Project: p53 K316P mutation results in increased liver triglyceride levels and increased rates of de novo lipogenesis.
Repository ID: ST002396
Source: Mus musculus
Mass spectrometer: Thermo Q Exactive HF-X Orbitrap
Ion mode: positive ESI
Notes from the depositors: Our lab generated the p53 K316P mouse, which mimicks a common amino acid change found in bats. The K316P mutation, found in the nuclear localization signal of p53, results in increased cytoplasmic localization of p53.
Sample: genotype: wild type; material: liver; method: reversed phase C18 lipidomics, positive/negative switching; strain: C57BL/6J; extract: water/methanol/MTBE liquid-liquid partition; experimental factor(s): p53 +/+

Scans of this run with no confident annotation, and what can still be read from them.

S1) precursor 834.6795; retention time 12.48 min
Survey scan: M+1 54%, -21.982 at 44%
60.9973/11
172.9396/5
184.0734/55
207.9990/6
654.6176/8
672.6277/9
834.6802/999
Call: Mass differences fit C6H10O5 to 672.6277, C6H12O6 to 654.6176. No formula scored well. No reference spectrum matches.

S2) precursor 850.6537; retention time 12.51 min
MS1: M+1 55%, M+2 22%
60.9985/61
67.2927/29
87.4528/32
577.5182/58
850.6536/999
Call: The ion is C48H93KNO8+. Another ion of the same compound would help confirm this.

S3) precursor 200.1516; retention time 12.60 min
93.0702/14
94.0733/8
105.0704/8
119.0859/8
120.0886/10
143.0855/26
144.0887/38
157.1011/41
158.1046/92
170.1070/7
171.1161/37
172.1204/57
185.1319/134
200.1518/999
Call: Mass differences fit C2H4 to 172.1204, C3H6 to 158.1046, C4H8 to 144.0887. No formula scored well. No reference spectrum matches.

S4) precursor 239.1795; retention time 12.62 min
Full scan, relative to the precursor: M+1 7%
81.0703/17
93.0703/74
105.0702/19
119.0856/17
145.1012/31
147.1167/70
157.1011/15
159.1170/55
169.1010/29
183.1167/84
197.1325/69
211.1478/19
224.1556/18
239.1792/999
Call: Mass differences fit C2H4 to 211.1478, C3H6 to 197.1325, C4H8 to 183.1167. Ion formula probably C18H23+. (p = 0.77)

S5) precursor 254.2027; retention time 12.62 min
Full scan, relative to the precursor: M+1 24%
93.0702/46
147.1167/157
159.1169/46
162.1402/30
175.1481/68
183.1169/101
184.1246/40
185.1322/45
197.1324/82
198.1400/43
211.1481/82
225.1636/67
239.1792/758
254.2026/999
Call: No formula scored well. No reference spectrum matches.

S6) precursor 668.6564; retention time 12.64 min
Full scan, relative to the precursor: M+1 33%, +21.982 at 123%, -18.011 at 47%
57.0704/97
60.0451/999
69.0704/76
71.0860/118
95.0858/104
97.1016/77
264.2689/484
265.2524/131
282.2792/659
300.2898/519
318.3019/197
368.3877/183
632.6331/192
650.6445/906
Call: Probably Cer 42:0;O3, C42H85NO4, as [M+H]+. (p = 0.70)

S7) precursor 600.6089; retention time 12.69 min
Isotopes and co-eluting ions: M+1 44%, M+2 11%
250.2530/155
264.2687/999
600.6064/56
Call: Ion formula probably C41H78NO+. Another ion of the same compound would help confirm this. (p = 0.73)

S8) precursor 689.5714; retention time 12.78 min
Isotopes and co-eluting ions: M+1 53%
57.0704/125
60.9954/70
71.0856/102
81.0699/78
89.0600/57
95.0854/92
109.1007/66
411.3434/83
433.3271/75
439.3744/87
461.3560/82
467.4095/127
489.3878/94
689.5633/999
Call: Fragments with one fitting formula: 95.0854 C7H11+, 71.0856 C5H11+, 57.0704 C4H9+. No formula scored well. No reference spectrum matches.
